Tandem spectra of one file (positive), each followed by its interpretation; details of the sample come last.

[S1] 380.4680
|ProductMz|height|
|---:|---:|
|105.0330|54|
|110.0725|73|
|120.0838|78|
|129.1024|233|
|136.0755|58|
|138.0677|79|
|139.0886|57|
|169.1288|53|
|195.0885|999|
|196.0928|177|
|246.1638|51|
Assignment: By mass alone: 136.0755 C8H10NO+, 129.1024 C6H13N2O+. Observed at 2.9 min.

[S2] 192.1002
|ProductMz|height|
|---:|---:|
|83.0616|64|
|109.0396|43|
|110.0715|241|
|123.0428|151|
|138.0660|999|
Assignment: By mass alone: 138.0660 C6H8N3O+. Observed at 1.5 min.

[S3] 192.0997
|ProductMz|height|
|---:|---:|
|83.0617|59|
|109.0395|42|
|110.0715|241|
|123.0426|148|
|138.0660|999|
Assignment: By mass alone: 138.0660 C6H8N3O+. Observed at 3.6 min.

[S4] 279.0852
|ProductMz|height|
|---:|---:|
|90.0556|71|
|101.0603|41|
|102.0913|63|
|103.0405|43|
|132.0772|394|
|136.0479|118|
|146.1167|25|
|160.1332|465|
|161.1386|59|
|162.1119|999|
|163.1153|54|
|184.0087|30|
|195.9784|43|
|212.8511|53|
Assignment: Composition C10H16KN4O3+; not identified further. Another ion of the same compound would help confirm this. Observed at 0.2 min.

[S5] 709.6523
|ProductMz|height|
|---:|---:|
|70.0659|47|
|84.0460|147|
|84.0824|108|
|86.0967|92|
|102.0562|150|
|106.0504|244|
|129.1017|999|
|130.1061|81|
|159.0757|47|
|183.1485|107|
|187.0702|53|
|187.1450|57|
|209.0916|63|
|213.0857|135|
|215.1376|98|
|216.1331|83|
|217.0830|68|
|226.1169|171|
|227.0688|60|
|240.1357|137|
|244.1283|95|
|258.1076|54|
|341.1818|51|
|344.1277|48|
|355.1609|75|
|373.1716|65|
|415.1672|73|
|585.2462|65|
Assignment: By mass alone: 106.0504 C3H8NO3+, 86.0967 C5H12N+. Observed at 2.9 min.

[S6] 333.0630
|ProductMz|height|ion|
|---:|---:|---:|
|105.0337|228|C7H5O+|
|123.0796|48||
|149.0599|999|C9H9O2+|
|150.0635|125||
|151.0694|24||
|169.0847|45||
|195.0865|30||
|333.0635|126|precursor|
Assignment: Tentatively Sulfadimethoxine, COc1cc(NS(=O)(=O)c2ccc(N)cc2)nc(OC)n1 (C12H14N4O4S, [M+Na]+). Another ion of the same compound would help confirm this. Confidence 0.69. Observed at 3.9 min.

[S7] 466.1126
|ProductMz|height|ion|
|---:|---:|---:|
|113.0223|100||
|116.0166|125|C4H6NOS+|
|130.0493|75|C5H8NO3+|
|137.0046|77||
|137.0458|77||
|144.0100|140||
|152.0163|81|C7H6NOS+|
|154.0318|142|C7H8NOS+|
|155.0162|769|C7H7O2S+|
|162.0224|652|C5H8NO3S+|
|170.0266|217|C7H8NO2S+|
|180.0113|96|C8H6NO2S+|
|180.0322|124|C5H10NO4S+|
|180.9956|347|C8H5O3S+|
|198.0216|402|C8H8NO3S+|
|199.0065|102|C8H7O4S+|
|203.0477|107||
|216.0319|999||
|217.0351|81||
|228.0327|107|C9H10NO4S+|
|234.0431|429|C8H12NO5S+|
|245.0573|95||
|252.0726|270|C15H12N2S+•|
|255.0431|166|C10H11N2O4S+|
|273.0534|178|C10H13N2O5S+|
|319.0604|307|C11H15N2O7S+|
|337.0691|219||
|391.0803|170|C14H19N2O9S+ (loss of C2H5NO2)|
Assignment: C16H24N3O11S+; most likely C16H23N3O11S as [M+H]+. No structure assigned. Likely class: Carboxylic acids and derivatives. Confidence 0.85. Observed at 0.4 min.

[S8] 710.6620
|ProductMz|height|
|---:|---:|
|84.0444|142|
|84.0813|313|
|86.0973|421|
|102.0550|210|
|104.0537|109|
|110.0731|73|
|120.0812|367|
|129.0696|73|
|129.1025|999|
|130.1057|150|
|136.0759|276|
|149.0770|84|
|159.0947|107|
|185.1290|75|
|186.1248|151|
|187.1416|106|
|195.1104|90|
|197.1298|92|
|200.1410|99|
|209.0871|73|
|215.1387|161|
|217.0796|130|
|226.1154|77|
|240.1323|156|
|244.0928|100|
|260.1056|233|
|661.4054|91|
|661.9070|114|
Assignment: By mass alone: 136.0759 C8H10NO+, 129.1025 C6H13N2O+, 129.0696 C10H9+, 120.0812 C8H10N+, 102.0550 C4H8NO2+, 84.0813 C5H10N+, 84.0444 C4H6NO+. Commonly read as 136.0759 (tyrosine immonium), 120.0812 (phenylalanine immonium), 84.0813 (lysine or pipecolate immonium), though other structures fit. Observed at 4.1 min.

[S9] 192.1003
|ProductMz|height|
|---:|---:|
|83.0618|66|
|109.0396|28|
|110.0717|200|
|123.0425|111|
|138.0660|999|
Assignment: By mass alone: 138.0660 C6H8N3O+. Observed at 0.7 min.

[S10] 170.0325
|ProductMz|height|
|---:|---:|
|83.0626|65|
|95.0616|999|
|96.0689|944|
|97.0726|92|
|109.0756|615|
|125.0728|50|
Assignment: Best ion formula, uncertain: C4H9KN3O2+. Another ion of the same compound would help confirm this. Much of the strong signal is not assigned to this ion. Observed at 0.2 min.

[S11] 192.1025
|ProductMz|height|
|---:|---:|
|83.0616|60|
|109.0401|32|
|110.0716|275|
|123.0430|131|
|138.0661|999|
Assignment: No confident match or formula. Observed at 2.6 min.

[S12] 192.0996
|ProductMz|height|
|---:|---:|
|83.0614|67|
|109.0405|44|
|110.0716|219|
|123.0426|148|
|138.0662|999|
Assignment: By mass alone: 138.0662 C6H8N3O+. Observed at 2.1 min.

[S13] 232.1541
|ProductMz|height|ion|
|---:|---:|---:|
|85.0293|999|C4H5O2+|
|108.9572|44||
|127.0358|60||
|142.0867|69|C7H12NO2+ (loss of C4H10O2)|
|143.0904|161||
|144.1026|160|C7H14NO2+ (loss of C4H8O2)|
|170.9122|46||
|173.0785|81||
|232.1561|58|precursor|
Assignment: Composition C11H22NO4+; not identified further. This scan alone may not settle the call. Confidence 0.98. Observed at 0.8 min.

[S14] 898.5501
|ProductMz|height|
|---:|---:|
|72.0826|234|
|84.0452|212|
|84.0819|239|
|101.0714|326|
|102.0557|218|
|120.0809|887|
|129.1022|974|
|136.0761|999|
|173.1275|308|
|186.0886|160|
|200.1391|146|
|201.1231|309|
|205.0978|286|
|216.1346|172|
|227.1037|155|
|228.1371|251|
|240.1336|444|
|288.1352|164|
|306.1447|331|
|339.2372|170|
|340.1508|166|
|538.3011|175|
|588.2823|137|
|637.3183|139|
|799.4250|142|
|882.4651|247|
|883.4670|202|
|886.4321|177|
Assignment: By mass alone: 136.0761 C8H10NO+, 129.1022 C6H13N2O+, 120.0809 C8H10N+, 101.0714 C4H9N2O+. Commonly read as 136.0761 (tyrosine immonium), 120.0809 (phenylalanine immonium), though other structures fit. Observed at 4.2 min.

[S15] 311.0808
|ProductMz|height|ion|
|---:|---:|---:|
|92.0503|93|C6H6N+ from *c1ccc(N)cc1|
|93.0566|21||
|108.0447|333|C6H6NO+|
|110.0613|31||
|127.0500|51|C5H7N2O2+|
|141.0534|46||
|154.0611|108|C6H8N3O2+ from *Nc1cc(OC)nc(OC)n1|
|155.0679|67||
|156.0112|386|C6H6NO2S+ from *S(=O)(=O)c1ccc(N)cc1|
|156.0769|999|C6H10N3O2+ from *Nc1cc(OC)nc(OC)n1|
|157.0144|30||
|157.0495|26||
|157.0790|67||
|173.0577|82||
|218.0225|77|C6H8N3O4S+ from *S(=O)(=O)Nc1cc(OC)nc(OC)n1|
|230.0812|42||
|245.1035|115|C12H13N4O2+ (loss of H2O2S)|
|246.1069|21||
|311.0808|234|precursor|
Assignment: Likely Sulfadimethoxine, COc1cc(NS(=O)(=O)c2ccc(N)cc2)nc(OC)n1 (C12H14N4O4S, [M+H]+). Confidence 0.79. Observed at 3.9 min.
Candidates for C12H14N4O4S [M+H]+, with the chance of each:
Sulfadimethoxine, COc1cc(NS(=O)(=O)c2ccc(N)cc2)nc(OC)n1 (0.79)
sulphamoprine, COc1cc(OC)nc(NS(=O)(=O)c2ccc(N)cc2)n1 (0.09)
Sulfadoxine, COc1ncnc(NS(=O)(=O)c2ccc(N)cc2)c1OC (0.05)
other (0.07)

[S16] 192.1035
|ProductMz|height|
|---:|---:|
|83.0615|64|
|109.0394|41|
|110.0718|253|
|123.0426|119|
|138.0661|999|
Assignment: Not annotated. Observed at 1.6 min.

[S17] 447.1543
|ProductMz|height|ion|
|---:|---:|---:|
|112.0759|67|C6H10NO+|
|137.0448|44|C4H9O5+|
|140.0705|999|C7H10NO2+|
|141.0742|62||
|142.0314|65|C6H8NOS+|
|149.0590|45|C9H9O2+|
|162.0217|128|C5H8NO3S+|
|179.0515|131|C8H9N3S+•|
|195.0879|309|C8H11N4O2+|
|197.0720|60||
|198.0593|90|C9H12NO2S+|
|203.0485|87||
|231.0430|111||
|233.0607|96||
|243.0826|73|C6H15N2O8+|
|300.0980|92|C15H14N3O4+|
|308.0967|47||
|393.3578|44||
Assignment: C17H27N4O8S+; most likely C17H26N4O8S as [M+H]+. No structure assigned. Confidence 0.72. Observed at 1.2 min.

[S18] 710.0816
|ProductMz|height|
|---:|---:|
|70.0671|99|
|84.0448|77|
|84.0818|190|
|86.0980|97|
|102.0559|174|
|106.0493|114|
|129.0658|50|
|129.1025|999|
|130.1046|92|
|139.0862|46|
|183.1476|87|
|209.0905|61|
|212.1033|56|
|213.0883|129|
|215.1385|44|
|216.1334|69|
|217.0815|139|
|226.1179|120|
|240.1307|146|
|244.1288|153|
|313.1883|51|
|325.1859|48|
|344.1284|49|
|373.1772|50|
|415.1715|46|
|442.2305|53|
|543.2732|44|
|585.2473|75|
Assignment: By mass alone: 129.1025 C6H13N2O+, 129.0658 C5H9N2O2+, 84.0448 C4H6NO+. Observed at 2.9 min.

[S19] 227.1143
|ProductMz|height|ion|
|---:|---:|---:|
|68.0525|63||
|69.0743|48||
|70.0687|130||
|72.9385|50||
|95.0616|134||
|109.0682|46||
|110.0711|999|C5H8N3+ histidine immonium|
|111.0711|82||
|112.0498|94|C4H6N3O+|
|113.9656|72||
|114.0547|102|C5H8NO2+|
|114.0918|74|C6H12NO+|
|122.0713|151|C6H8N3+|
|136.9526|56||
|142.0868|597|C7H12NO2+ (loss of C2H3N3O)|
|149.0954|49||
|156.0762|308|C6H10N3O2+ from *NC(Cc1cnc[nH]1)C(=O)O|
|164.0796|152||
Assignment: Likely Carnosine, NCCC(=O)NC(Cc1cnc[nH]1)C(=O)O (C9H14N4O3, [M+H]+). Confidence 0.79. Observed at 0.8 min.
Candidates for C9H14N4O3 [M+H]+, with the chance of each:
Carnosine, NCCC(=O)NC(Cc1cnc[nH]1)C(=O)O (0.79)
other (0.21)

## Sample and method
Organism: Rattus sp.
Instrument: maXis
Preparation in this study: C18 reversed-phase UHPLC with Bruker maXis Impact, positive polarity LC-MS/MS.
Material: pelvic floor muscle
Extract: dilution 1X
Title: Rat Pelvic Floor Muscles Test Dataset Upload 2
Tags: rat, pelvic floor muscles, pregnancy
